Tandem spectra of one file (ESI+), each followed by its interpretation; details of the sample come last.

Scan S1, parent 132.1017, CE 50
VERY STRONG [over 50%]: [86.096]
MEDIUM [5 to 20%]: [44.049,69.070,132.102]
[M+H]+ of C6H13NO2; probably Leucine, CC(C)CC(N)C(=O)O or a near isomer. Class: Carboxylic acids and derivatives. RT 10.8 min.
Structure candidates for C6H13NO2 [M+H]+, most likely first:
  Leucine, CC(C)CC(N)C(=O)O, p=82%
  something else, p=18%
Peak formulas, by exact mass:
  132.102 = C6H14NO2+ (precursor)
  86.096 = C5H12N+ loss of CH2O2
  69.070 = C5H9+ loss of CH5NO2
  44.049 = C2H6N+ loss of C4H8O2

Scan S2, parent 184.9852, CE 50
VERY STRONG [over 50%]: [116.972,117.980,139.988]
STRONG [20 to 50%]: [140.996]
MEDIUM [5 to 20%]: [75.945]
Likely inorganic or metal-containing ion. RT 10.9 min.

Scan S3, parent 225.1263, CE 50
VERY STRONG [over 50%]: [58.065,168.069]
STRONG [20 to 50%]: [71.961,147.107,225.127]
The ion is C8H21N2O3S+. This scan alone may not settle the call. RT 10.8 min.
Structure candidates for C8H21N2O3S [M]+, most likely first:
  3-aminopropyl-dimethyl-(3-sulfopropyl)azanium, C[N+](C)(CCCN)CCCS(=O)(=O)O, p=30%
  something else, p=70%
Peak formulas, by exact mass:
  225.127 = C8H21N2O3S+ (precursor)
  168.069 = C5H14NO3S+ loss of C3H7N
  58.065 = C3H8N+

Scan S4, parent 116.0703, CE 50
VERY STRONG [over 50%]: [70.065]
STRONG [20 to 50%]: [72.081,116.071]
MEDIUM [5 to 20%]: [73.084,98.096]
[M+H]+ of C5H9NO2; probably Proline, O=C(O)C1CCCN1 or a near isomer. Class: Carboxylic acids and derivatives. RT 10.8 min.
Structure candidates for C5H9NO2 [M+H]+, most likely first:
  Proline, O=C(O)C1CCCN1, p=48%
  something else, p=52%
Peak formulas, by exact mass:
  116.071 = C5H10NO2+ (precursor)
  72.081 = C4H10N+ loss of CO2
  70.065 = C4H8N+ loss of CH2O2

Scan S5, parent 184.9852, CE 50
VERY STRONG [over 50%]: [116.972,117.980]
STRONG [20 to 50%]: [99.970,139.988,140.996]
Likely inorganic or metal-containing ion. RT 10.8 min.

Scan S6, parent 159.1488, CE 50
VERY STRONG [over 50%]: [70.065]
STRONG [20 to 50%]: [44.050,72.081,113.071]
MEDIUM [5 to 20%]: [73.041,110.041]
Likely formula C8H18N2O ([M+H]+, ion C8H19N2O+). The spectrum may be mixed. RT 10.8 min.
Peak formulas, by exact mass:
  73.041 = C2H5N2O+ loss of C6H14
  72.081 = C4H10N+ loss of C4H9NO
  70.065 = C4H8N+ loss of C4H11NO
  44.050 = C2H6N+

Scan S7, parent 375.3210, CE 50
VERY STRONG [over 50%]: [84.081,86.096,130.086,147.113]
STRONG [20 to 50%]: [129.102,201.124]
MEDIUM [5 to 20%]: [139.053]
Best ion formula, uncertain: C20H43N2O4+. This scan alone may not settle the call. The spectrum may be mixed. RT 10.8 min.
Peak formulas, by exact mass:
  201.124 = C9H17N2O3+
  147.113 = C6H15N2O2+
  130.086 = C6H12NO2+
  129.102 = C6H13N2O+
  86.096 = C5H12N+
  84.081 = C5H10N+

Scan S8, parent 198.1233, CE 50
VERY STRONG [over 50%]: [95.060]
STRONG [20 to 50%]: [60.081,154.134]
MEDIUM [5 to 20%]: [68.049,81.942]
[M+H]+ of C9H15N3O2, probably Hercynine, C[N+](C)(C)C(Cc1cnc[nH]1)C(=O)[O-]. Class: Carboxylic acids and derivatives. RT 10.8 min.
Structure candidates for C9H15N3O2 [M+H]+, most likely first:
  Hercynine, C[N+](C)(C)C(Cc1cnc[nH]1)C(=O)[O-], p=71%
  something else, p=29%
Peak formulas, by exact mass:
  154.134 = C8H16N3+ loss of CO2
  95.060 = C5H7N2+
  68.049 = C4H6N+
  60.081 = C3H10N+ protonated trimethylamine

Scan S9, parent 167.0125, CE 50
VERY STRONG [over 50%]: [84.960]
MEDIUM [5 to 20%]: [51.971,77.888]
Likely inorganic or metal-containing ion. This scan alone may not settle the call. RT 10.8 min.

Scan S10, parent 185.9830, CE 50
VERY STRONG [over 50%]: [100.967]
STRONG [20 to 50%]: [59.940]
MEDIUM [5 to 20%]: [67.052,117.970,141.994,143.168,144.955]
Likely inorganic or metal-containing ion. RT 10.8 min.

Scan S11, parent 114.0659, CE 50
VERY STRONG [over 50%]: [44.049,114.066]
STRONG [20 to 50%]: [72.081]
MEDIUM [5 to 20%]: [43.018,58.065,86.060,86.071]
[M+H]+ of C4H7N3O, probably Creatinine, CN1CC(=O)NC1=N. Class: Carboxylic acids and derivatives. RT 10.8 min.
Structure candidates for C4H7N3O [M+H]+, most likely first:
  Creatinine, CN1CC(=O)NC1=N, p=87%
  something else, p=13%
Peak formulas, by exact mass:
  114.066 = C4H8N3O+ (precursor)
  86.071 = C3H8N3+ loss of CO
  58.065 = C3H8N+ loss of CN2O
  44.049 = C2H6N+ loss of C2H2N2O
  43.018 = C2H3O+ loss of C2H5N3

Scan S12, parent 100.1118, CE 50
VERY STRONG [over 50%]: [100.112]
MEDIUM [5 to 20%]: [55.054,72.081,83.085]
Likely formula C6H13N ([M+H]+, ion C6H14N+). Class: Organonitrogen compounds. RT 10.8 min.
Structure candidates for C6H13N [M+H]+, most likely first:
  Cyclohexylamine, NC1CCCCC1, p=12%
  2,2,3,3-tetramethylaziridine, CC1(C)NC1(C)C, p=4%
  something else, p=84%
Peak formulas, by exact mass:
  100.112 = C6H14N+ (precursor)
  83.085 = C6H11+ loss of NH3
  72.081 = C4H10N+ loss of C2H4
  55.054 = C4H7+ loss of C2H7N

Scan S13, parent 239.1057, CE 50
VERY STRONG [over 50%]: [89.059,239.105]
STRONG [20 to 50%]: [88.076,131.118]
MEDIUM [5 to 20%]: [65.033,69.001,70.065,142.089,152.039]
[M+H]+ of C8H18N2O4S, probably 4-(2-Hydroxyethyl)-1-piperazineethanesulfonic acid, O=S(=O)(O)CCN1CCN(CCO)CC1. The spectrum may be mixed. RT 10.8 min.
Structure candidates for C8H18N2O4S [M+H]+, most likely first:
  4-(2-Hydroxyethyl)-1-piperazineethanesulfonic acid, O=S(=O)(O)CCN1CCN(CCO)CC1, p=84%
  something else, p=16%
Peak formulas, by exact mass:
  239.105 = C8H19N2O4S+ (precursor)
  152.039 = C7H8N2S+•
  131.118 = C6H15N2O+ from *N1CCN(CCO)CC1
  89.059 = C4H9O2+
  88.076 = C4H10NO+
  70.065 = C4H8N+

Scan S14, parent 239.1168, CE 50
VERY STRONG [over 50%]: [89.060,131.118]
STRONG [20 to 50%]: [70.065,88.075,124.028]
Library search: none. No formula scored well. Fragments with one fitting formula: 131.118 C6H15N2O+, 89.060 C4H9O2+, 88.075 C4H10NO+, 70.065 C4H8N+. Commonly read as 89.060 (polyethylene glycol unit), 70.065 (proline immonium), though other structures fit. The spectrum may be mixed. RT 10.8 min.

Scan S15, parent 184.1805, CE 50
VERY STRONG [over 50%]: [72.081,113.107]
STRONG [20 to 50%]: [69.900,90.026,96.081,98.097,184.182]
Likely formula C10H21N3 ([M+H]+, ion C10H22N3+). RT 10.9 min.
Structure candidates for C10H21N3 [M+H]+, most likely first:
  N'-(3,4,5,6-tetrahydro-2H-azepin-7-yl)butane-1,4-diamine, NCCCCNC1=NCCCCC1, p=18%
  something else, p=82%
Peak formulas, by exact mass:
  184.182 = C10H22N3+ (precursor)
  113.107 = C6H13N2+ loss of C4H9N
  98.097 = C6H12N+ loss of C4H10N2
  96.081 = C6H10N+ loss of C4H12N2
  72.081 = C4H10N+

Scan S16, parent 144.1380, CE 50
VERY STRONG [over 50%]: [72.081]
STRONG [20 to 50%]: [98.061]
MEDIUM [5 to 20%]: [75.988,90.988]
Likely formula C8H17NO ([M+H]+, ion C8H18NO+). The spectrum may be mixed. RT 10.8 min.
Peak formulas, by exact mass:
  72.081 = C4H10N+ loss of C4H8O

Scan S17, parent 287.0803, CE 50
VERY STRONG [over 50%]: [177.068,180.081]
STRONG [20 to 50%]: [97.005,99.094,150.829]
[M+H]+ of C9H20O6P2; best candidate, uncertain: CCC1(COP(C)(=O)OC)COP(C)(=O)OC1. This scan alone may not settle the call. RT 10.8 min.
Structure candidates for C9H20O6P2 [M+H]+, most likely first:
  CCC1(COP(C)(=O)OC)COP(C)(=O)OC1, p=51%
  something else, p=49%
Peak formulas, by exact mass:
  177.068 = C7H14O3P+
  97.005 = CH6O3P+

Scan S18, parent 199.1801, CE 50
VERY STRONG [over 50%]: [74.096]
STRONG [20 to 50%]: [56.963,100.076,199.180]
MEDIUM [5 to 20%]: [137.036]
Likely formula C11H22N2O ([M+H]+, ion C11H23N2O+). Class: Organic carbonic acids and derivatives. RT 10.8 min.
Structure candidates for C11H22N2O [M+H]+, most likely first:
  3-cyclohexyl-1,1-diethylurea, CCN(CC)C(=O)NC1CCCCC1, p=37%
  something else, p=63%
Peak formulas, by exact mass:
  199.180 = C11H23N2O+ (precursor)
  100.076 = C5H10NO+ loss of C6H13N
  74.096 = C4H12N+

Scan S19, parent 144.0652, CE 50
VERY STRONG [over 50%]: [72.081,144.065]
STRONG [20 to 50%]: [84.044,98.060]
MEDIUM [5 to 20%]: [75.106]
Likely formula C6H9NO3 ([M+H]+, ion C6H10NO3+). The spectrum may be mixed. RT 10.8 min.
Structure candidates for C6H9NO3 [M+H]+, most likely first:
  Trimethadione, CN1C(=O)OC(C)(C)C1=O, p=35%
  something else, p=65%
Peak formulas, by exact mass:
  144.065 = C6H10NO3+ (precursor)
  98.060 = C5H8NO+ loss of CH2O2
  84.044 = C4H6NO+ loss of C2H4O2
  72.081 = C4H10N+ loss of C2O3

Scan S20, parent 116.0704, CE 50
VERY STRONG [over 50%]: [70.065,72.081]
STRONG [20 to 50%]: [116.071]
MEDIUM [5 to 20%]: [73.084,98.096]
[M+H]+ of C5H9NO2; probably Proline, O=C(O)C1CCCN1 or a near isomer. Class: Carboxylic acids and derivatives. The spectrum may be mixed. RT 10.8 min.
Structure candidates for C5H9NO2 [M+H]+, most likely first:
  Proline, O=C(O)C1CCCN1, p=47%
  something else, p=53%
Peak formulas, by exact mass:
  116.071 = C5H10NO2+ (precursor)
  72.081 = C4H10N+ loss of CO2
  70.065 = C4H8N+ loss of CH2O2

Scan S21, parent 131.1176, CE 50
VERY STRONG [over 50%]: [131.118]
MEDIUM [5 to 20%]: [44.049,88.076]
Likely formula C6H14N2O ([M+H]+, ion C6H15N2O+). This scan alone may not settle the call. RT 10.8 min.
Peak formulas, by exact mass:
  131.118 = C6H15N2O+ (precursor)
  88.076 = C4H10NO+ loss of C2H5N
  44.049 = C2H6N+ loss of C4H9NO

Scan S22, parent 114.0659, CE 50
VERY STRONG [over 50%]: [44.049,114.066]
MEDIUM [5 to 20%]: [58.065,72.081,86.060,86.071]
[M+H]+ of C4H7N3O, probably Creatinine, CN1CC(=O)NC1=N. RT 10.8 min.
Structure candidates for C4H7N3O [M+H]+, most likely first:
  Creatinine, CN1CC(=O)NC1=N, p=87%
  something else, p=13%
Peak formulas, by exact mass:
  114.066 = C4H8N3O+ (precursor)
  86.071 = C3H8N3+ loss of CO
  58.065 = C3H8N+ loss of CN2O
  44.049 = C2H6N+ loss of C2H2N2O

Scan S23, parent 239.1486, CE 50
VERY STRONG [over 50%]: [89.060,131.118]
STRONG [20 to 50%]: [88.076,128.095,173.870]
Best ion formula, uncertain: C10H23O6+. RT 10.8 min.

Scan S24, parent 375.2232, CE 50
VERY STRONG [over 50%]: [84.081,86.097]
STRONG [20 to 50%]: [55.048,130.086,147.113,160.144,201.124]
[M+H]+ of C16H30N4O6; a weak lead is aspartylisoleucyllysine, CCC(C)C(NC(=O)C(N)CC(=O)O)C(=O)NC(CCCCN)C(=O)O or something close to it. RT 10.8 min.
Structure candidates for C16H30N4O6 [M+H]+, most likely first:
  aspartylleucyllysine, CC(C)CC(NC(=O)C(N)CC(=O)O)C(=O)NC(CCCCN)C(=O)O, p=10%
  aspartylisoleucyllysine, CCC(C)C(NC(=O)C(N)CC(=O)O)C(=O)NC(CCCCN)C(=O)O, p=9%
  something else, p=81%
Peak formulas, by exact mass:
  201.124 = C9H17N2O3+
  160.144 = C7H18N3O+
  147.113 = C6H15N2O2+
  130.086 = C6H12NO2+
  86.097 = C5H12N+
  84.081 = C5H10N+

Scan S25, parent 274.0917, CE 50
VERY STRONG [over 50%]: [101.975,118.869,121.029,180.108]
Best ion formula, uncertain: C11H16NO7+. Much of the strong signal is not assigned to this ion. RT 10.8 min.

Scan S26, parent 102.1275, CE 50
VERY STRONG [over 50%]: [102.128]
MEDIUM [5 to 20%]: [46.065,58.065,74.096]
[M+H]+ of C6H15N, probably Triethylamine, CCN(CC)CC. Class: Organonitrogen compounds. RT 10.9 min.
Structure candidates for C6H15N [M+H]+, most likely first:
  Triethylamine, CCN(CC)CC, p=71%
  something else, p=29%
Peak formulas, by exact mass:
  102.128 = C6H16N+ (precursor)
  74.096 = C4H12N+ loss of C2H4
  58.065 = C3H8N+ loss of C3H8
  46.065 = C2H8N+ loss of C4H8

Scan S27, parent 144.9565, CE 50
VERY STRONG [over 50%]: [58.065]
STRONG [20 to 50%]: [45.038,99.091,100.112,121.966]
Likely inorganic or metal-containing ion. This scan alone may not settle the call. The spectrum may be mixed. RT 10.8 min.

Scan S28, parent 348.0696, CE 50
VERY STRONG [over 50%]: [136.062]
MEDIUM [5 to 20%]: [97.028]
[M+H]+ of C10H14N5O7P, probably adenosine 5'-monophosphate, Nc1ncnc2c1ncn2C1OC(COP(=O)(O)O)C(O)C1O. RT 10.8 min.
Structure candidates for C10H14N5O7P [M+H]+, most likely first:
  adenosine 5'-monophosphate, Nc1ncnc2c1ncn2C1OC(COP(=O)(O)O)C(O)C1O, p=77%
  2'-Adenylic acid, Nc1ncnc2c1ncn2C1OC(CO)C(O)C1OP(=O)(O)O, p=4%
  3'-AMP, Nc1ncnc2c1ncn2C1OC(CO)C(OP(=O)(O)O)C1O, p=3%
  something else, p=16%
Peak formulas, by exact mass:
  136.062 = C5H6N5+ protonated adenine
  97.028 = C5H5O2+

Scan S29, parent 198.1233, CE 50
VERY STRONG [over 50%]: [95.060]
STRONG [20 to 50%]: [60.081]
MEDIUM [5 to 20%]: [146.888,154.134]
[M+H]+ of C9H15N3O2, probably Hercynine, C[N+](C)(C)C(Cc1cnc[nH]1)C(=O)[O-]. Class: Carboxylic acids and derivatives. RT 10.8 min.
Structure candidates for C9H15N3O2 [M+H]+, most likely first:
  Hercynine, C[N+](C)(C)C(Cc1cnc[nH]1)C(=O)[O-], p=71%
  something else, p=29%
Peak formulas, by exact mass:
  154.134 = C8H16N3+ loss of CO2
  95.060 = C5H7N2+
  60.081 = C3H10N+ protonated trimethylamine

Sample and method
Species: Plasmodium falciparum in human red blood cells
Mass spectrometer: Thermo Orbitrap Exploris 240
Sample: health: infected; strain: PfD7-GFP; dose: 41 µM; time: 12 h; material: red blood cells; chromatography: HILIC; Atlantis Premier BEH Z-HILIC (100 x 2.1mm, 1.7um)
Data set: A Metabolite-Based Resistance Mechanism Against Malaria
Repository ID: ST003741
